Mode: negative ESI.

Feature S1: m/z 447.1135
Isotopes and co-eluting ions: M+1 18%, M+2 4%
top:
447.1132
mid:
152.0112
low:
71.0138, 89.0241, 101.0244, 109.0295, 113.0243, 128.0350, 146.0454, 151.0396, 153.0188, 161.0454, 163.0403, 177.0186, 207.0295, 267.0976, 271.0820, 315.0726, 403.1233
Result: Tentatively O=C(O)c1cc(OC2OC(CO)C(O)C(O)C2OC2OCC(O)(CO)C2O)ccc1O or a related isomer (C18H24O13, [M-H]-). Class: Organooxygen compounds. (p = 0.51). Elutes at 179 s. CE 30.
Fragment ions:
447.1132: C18H23O13- precursor
271.0820: C12H15O7- (loss of C6H8O6)
207.0295: C10H7O5-
177.0186: C9H5O4-
163.0403: C9H7O3-
161.0454: C6H9O5-
153.0188: C7H5O4-
152.0112: C7H4O4-•
151.0396: C8H7O3-
113.0243: C5H5O3-
109.0295: C6H5O2-
101.0244: C4H5O3-
89.0241: C3H5O3-
71.0138: C3H3O2-
Chance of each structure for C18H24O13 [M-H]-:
O=C(O)c1cc(OC2OC(CO)C(O)C(O)C2OC2OCC(O)(CO)C2O)ccc1O 34%
something else 66%

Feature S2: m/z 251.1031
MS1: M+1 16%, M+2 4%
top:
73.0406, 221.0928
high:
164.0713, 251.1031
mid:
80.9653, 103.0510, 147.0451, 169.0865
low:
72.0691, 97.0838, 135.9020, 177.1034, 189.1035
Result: [M-H]- of C12H16N2O4; probably Ser-phe, NC(CO)C(=O)NC(Cc1ccccc1)C(=O)O or a near isomer. Class: Carboxylic acids and derivatives. (p = 0.89). Elutes at 180 s. CE 30.
Fragment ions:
251.1031: C12H15N2O4- precursor
221.0928: C11H13N2O3- (loss of CH2O)
169.0865: C9H13O3- (loss of C3H2N2O)
164.0713: C9H10NO2- (loss of C3H5NO2)
147.0451: C9H7O2- (loss of C3H8N2O2)
103.0510: C3H7N2O2- (loss of C9H8O2)
73.0406: C2H5N2O- (loss of C10H10O3)
Chance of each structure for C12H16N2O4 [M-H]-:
Ser-phe, NC(CO)C(=O)NC(Cc1ccccc1)C(=O)O 89%
something else 11%

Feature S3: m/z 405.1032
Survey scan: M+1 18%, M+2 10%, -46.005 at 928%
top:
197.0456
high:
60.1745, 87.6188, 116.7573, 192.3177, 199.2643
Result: Tentative composition C16H21O12-. This ion alone may not settle the call. Elutes at 180 s. CE 30.

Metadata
Species: Mus musculus
MS platform: Thermo Orbitrap Exploris 120
Study design: Young mice were gavaged with sodium fluoride at low or high dose or with saline for 8 weeks to test how fluoride affects the intestinal barrier and gut microbiota. Ileal contents were profiled by untargeted metabolomics to link metabolite changes to barrier and cytoskeleton effects.
Dose: 24 mg/kg
Strain: C57BL/6J
Extract: 80% methanol-water
Time: 8 weeks
Material: ileal contents
Treatment: sodium fluoride (gavage)
Data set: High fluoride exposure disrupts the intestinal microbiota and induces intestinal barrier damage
